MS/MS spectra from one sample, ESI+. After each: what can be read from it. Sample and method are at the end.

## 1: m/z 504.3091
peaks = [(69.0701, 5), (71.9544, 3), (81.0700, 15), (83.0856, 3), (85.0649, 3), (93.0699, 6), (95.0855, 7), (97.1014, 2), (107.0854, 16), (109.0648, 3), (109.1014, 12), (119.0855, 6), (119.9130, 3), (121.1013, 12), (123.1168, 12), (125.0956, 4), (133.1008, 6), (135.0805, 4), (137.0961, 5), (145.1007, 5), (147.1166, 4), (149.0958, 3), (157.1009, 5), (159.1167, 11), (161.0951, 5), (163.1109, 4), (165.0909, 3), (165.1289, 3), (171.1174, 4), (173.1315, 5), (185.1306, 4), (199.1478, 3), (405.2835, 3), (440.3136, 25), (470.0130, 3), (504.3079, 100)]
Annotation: Low-mass fragments fit 121.1013 C9H13+, 107.0854 C8H11+, 81.0700 C6H9+. Eluted at 5.0 min.

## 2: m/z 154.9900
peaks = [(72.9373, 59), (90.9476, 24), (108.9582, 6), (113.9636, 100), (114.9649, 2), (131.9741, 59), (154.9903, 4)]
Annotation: Likely inorganic or metal-containing ion. Confidence 0.80. Eluted at 5.0 min.

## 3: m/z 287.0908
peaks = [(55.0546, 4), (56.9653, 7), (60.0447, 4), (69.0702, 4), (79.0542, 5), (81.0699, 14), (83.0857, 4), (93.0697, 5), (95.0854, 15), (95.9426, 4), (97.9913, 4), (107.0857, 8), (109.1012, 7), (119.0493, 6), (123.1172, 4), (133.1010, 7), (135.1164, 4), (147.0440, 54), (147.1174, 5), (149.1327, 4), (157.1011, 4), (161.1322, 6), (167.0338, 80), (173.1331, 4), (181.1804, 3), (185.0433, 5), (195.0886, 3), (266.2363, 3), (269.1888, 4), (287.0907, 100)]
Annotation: Tentatively Sakuranetin, COc1cc(O)c2c(c1)OC(c1ccc(O)cc1)CC2=O or a related isomer (C16H14O5, [M+H]+). Confidence 0.51. Eluted at 5.0 min.
Possible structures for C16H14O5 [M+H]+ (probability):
  Sakuranetin, COc1cc(O)c2c(c1)OC(c1ccc(O)cc1)CC2=O: 27%
  Poriol, Cc1c(O)cc2c(c1O)C(=O)CC(c1ccc(O)cc1)O2: 3%
  not listed: 70%

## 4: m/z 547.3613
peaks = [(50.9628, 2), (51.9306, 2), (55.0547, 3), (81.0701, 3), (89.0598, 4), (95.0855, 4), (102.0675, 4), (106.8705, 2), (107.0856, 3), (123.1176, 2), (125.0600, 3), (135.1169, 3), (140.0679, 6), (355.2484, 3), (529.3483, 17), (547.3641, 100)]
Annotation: Low-mass fragments fit 107.0856 C8H11+, 95.0855 C7H11+, 89.0598 C4H9O2+. Eluted at 5.0 min.

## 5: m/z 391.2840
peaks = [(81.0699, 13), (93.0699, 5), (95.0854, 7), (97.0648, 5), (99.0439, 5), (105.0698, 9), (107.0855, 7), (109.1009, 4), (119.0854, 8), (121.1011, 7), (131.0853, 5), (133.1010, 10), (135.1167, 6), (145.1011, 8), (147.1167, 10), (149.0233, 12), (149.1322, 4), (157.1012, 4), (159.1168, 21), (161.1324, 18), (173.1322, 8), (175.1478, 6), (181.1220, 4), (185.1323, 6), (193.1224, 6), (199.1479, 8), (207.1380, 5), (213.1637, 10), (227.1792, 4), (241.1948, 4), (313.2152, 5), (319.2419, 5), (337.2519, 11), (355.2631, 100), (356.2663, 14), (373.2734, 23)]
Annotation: Peaks explained: 373.2734 C24H37O3+, 355.2631 C24H35O2+, 161.1324 C12H17+, 159.1168 C12H15+. Likely cholic acid, CC(CCC(=O)O)C1CCC2C3C(O)CC4CC(O)CCC4(C)C3CC(O)C12C or a close isomer (C24H40O5, [M+H-H2O]+). Class: Steroids and steroid derivatives. Confidence 0.75. Eluted at 5.0 min.
Possible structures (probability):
  cholic acid, CC(CCC(=O)O)C1CCC2C3C(O)CC4CC(O)CCC4(C)C3CC(O)C12C as [M+H-H2O]+: 25%
  CC(CCC(=O)O)C1CCC2C3CCC4CC(O)CCC4(C)C34OC4CC12C as [M+H]+: 4%
  3beta-Hydroxy-11-oxo-5beta-cholan-24-oic Acid, CC(CCC(=O)O)C1CCC2C3CCC4CC(O)CCC4(C)C3C(=O)CC12C as [M+H]+: 4%
  CC(CCC(=O)O)C1CCC2C3C(O)CC4CC(O)CCC4(C)C3C(O)CC12C as [M+H-H2O]+: 4%
  3alpha,12alpha,15alpha-Trihydroxy-5beta-cholan-24-oic Acid, CC(CCC(=O)O)C1CC(O)C2C3CCC4CC(O)CCC4(C)C3CC(O)C12C as [M+H-H2O]+: 4%
  not listed: 59%

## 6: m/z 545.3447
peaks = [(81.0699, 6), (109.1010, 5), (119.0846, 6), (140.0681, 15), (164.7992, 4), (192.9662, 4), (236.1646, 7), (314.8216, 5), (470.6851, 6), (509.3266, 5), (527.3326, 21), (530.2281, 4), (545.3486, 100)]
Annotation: Low-mass fragments fit 109.1010 C8H13+, 81.0699 C6H9+. Eluted at 5.0 min.

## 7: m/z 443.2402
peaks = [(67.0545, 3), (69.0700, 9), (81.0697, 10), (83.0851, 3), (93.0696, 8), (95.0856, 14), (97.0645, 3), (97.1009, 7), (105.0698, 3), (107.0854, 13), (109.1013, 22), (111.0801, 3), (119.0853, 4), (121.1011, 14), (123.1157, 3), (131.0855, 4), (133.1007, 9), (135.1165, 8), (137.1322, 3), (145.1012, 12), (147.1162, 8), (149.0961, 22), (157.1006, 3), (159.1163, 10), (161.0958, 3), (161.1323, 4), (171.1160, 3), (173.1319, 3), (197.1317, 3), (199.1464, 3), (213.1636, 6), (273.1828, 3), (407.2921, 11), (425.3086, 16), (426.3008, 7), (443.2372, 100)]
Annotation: Low-mass fragments fit 149.0961 C10H13O+, 109.1013 C8H13+, 95.0856 C7H11+. Eluted at 5.0 min.

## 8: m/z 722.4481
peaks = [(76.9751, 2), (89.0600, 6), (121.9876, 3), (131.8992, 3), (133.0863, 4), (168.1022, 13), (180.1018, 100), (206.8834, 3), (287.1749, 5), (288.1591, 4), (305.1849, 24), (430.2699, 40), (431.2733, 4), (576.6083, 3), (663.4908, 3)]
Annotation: Low-mass fragments fit 168.1022 C9H14NO2+, 89.0600 C4H9O2+. Eluted at 5.0 min.

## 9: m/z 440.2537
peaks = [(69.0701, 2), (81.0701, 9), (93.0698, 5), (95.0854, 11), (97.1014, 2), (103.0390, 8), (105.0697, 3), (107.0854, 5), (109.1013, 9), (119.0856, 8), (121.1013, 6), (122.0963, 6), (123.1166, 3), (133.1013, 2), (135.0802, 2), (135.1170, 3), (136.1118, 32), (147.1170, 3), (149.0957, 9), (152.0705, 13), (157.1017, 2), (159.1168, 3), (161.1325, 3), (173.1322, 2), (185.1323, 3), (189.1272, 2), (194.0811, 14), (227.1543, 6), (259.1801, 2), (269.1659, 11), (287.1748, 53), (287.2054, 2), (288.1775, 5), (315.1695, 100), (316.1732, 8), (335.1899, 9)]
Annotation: Candidate ion formulas, none certain: C25H34N3O4+, score 0.62. If right, neutral C25H33N3O4, [M+H]+. If C25H34N3O4+: peaks explained: 315.1695 C18H23N2O3+, 287.1748 C17H23N2O2+, 194.0811 C10H12NO3+, 136.1118 C9H14N+. Eluted at 5.1 min.

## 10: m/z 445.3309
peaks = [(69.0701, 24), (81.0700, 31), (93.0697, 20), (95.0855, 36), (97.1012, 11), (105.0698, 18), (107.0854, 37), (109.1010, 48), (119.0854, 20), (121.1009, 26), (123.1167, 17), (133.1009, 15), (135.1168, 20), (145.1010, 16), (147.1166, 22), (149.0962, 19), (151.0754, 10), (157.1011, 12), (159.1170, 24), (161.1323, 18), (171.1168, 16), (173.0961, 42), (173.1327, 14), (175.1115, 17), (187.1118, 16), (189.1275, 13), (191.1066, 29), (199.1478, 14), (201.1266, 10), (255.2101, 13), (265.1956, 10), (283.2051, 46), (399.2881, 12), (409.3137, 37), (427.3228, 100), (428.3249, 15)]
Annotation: Ion formula C28H45O4+; adduct and structure open. Class: Steroids and steroid derivatives. Confidence 1.00. Eluted at 5.1 min.

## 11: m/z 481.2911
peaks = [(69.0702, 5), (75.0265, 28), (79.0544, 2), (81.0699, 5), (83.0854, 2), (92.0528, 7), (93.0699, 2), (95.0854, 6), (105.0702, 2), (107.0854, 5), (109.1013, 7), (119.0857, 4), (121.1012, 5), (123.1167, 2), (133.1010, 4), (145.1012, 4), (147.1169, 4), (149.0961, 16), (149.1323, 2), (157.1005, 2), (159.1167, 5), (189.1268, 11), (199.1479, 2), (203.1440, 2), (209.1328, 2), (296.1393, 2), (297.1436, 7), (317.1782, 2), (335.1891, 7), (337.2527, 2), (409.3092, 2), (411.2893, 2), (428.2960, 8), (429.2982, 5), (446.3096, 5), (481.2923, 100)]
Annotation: Best ion formula, uncertain: C28H42NaO5+. This ion alone may not settle the call. Confidence 0.86. Eluted at 5.1 min.

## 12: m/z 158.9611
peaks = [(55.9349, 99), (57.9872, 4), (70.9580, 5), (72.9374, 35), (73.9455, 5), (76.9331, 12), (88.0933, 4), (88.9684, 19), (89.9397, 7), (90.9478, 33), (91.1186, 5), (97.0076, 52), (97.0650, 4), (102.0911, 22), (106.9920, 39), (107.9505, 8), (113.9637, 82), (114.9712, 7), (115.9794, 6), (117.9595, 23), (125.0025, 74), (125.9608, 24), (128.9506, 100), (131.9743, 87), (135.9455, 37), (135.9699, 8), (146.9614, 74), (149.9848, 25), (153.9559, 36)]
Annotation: Likely inorganic or metal-containing ion. Confidence 0.80. Eluted at 5.1 min.

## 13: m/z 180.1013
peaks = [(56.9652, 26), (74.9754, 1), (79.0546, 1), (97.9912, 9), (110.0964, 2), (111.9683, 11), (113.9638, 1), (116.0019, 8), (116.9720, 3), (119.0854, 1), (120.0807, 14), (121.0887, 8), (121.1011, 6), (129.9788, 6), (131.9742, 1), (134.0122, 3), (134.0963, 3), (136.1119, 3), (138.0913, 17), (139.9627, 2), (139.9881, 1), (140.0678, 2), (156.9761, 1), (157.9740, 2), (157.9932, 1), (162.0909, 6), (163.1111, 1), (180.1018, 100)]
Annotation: Ion formula C10H14NO2+; adduct and structure open. Eluted at 5.1 min.

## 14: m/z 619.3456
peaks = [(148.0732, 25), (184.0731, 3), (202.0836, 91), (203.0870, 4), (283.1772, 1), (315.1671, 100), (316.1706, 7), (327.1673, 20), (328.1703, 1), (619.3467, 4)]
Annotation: [M+Na]+ of C33H48N4O6, probably Stercobilinogen, CCC1C(=O)NC(Cc2[nH]c(Cc3[nH]c(CC4NC(=O)C(C)C4CC)c(C)c3CCC(=O)O)c(CCC(=O)O)c2C)C1C. Confidence 0.77. Eluted at 5.1 min.
Possible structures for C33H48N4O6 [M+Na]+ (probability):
  Stercobilinogen, CCC1C(=O)NC(Cc2[nH]c(Cc3[nH]c(CC4NC(=O)C(C)C4CC)c(C)c3CCC(=O)O)c(CCC(=O)O)c2C)C1C: 77%
  not listed: 23%

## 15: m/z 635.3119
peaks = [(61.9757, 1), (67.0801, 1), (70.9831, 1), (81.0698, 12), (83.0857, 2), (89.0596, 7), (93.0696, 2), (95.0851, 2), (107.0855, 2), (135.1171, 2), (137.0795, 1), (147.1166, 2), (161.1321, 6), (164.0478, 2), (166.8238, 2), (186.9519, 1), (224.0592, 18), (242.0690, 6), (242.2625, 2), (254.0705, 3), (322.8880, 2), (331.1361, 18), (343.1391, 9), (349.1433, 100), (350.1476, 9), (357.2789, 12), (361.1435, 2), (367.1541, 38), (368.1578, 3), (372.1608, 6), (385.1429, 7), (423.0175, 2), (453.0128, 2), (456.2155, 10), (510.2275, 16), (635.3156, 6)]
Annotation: Low-mass fragments fit 161.1321 C12H17+, 89.0596 C4H9O2+, 81.0698 C6H9+. Eluted at 5.1 min.

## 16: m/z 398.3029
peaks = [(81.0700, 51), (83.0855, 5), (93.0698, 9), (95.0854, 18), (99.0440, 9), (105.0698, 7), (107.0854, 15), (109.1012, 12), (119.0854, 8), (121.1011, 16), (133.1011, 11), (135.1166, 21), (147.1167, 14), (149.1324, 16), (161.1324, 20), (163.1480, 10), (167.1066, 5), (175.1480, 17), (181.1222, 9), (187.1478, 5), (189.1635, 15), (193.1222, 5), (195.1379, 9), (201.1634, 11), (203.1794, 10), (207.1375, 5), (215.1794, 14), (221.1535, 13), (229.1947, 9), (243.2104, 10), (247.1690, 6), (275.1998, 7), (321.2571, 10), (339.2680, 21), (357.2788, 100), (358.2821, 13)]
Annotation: Peaks explained: 357.2788 C24H37O2+, 339.2680 C24H35O+, 161.1324 C12H17+, 135.1166 C10H15+, 95.0854 C7H11+, 81.0700 C6H9+. Best ion formula, uncertain: C26H40NO2+. Confidence 0.65. Eluted at 5.1 min.
Possible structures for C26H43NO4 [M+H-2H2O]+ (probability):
  CC(=O)NC1CC2CC(O)CCC2(C)C2CCC3(C)C(C(C)CCC(=O)O)CCC3C12: 10%
  CC(=O)NC1CCC2(C)C(C1)CC(O)C1C2CCC2(C)C(C(C)CCC(=O)O)CCC12 (in silico): 7%
  not listed: 83%

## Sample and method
Organism: Rattus norvegicus
Mass spectrometer: maXis
Sample: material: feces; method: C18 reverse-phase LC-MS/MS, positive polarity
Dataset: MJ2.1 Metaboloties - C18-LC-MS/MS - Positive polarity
Keywords: MJ2.1 metabolites
Accession: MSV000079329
